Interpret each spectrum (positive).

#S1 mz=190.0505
main peaks (above 25% of base peak): [190.0487 [C10H8NO3+ precursor], 162.0538 [C9H8NO2+ loss of CO]]
other peaks (below 25%): [144.0514, 153.0119, 162.0004, 143.9548, 116.0519, 169.9869, 133.0871]
Interpretation: Likely Kynurenic acid, O=C(O)c1cc(=O)c2ccccc2[nH]1 (C10H7NO3, [M+H]+). A better scan would help confirm this. Eluted at 85 s.
Possible structures for C10H7NO3 [M+H]+ (probability): Kynurenic acid, O=C(O)c1cc(=O)c2ccccc2[nH]1, p=0.74; 8-hydroxy-2-quinolinecarboxylic acid, O=C(O)c1ccc2cccc(O)c2n1, p=0.05; other, p=0.21

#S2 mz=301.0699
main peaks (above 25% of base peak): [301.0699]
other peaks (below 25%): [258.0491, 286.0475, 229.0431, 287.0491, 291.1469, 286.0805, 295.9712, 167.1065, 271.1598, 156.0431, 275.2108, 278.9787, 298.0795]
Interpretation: Ion formula probably C16H13O6+. Eluted at 247 s.

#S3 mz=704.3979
main peaks (above 25% of base peak): [704.3959 [C34H54N7O9+ precursor], 221.1286 [C12H17N2O2+]]
other peaks (below 25%): [185.0955 [C13H13O+], 86.0959 [C5H12N+], 343.2007 [C20H27N2O3+], 686.3781 [C34H52N7O8+ loss of H2O], 218.9282, 306.1457, 288.1386, 284.1977, 339.2487, 438.2585, 203.1776 [C15H23+], 238.1216 [C16H16NO+]]
Interpretation: Likely formula C34H53N7O9 ([M+H]+, ion C34H54N7O9+). A better scan would help confirm this. Eluted at 270 s.

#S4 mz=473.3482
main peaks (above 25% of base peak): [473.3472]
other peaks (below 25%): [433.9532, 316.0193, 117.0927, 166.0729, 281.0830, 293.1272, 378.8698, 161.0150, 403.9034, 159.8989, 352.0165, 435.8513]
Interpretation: Ion formula probably C24H50NaO7+. This ion alone may not settle the call. Eluted at 510 s.

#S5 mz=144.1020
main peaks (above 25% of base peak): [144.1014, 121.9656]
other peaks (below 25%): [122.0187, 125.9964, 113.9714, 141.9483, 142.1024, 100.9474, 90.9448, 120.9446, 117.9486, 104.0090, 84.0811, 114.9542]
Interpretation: Ion formula probably C7H14NO2+. A better scan would help confirm this. Some main peaks are unassigned, so the spectrum may be mixed. Eluted at 899 s.

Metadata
Sample origin: Citrus sinensis
Instrument: maXis 4G
Material: leaf
Extract: ethanol (100%)
Data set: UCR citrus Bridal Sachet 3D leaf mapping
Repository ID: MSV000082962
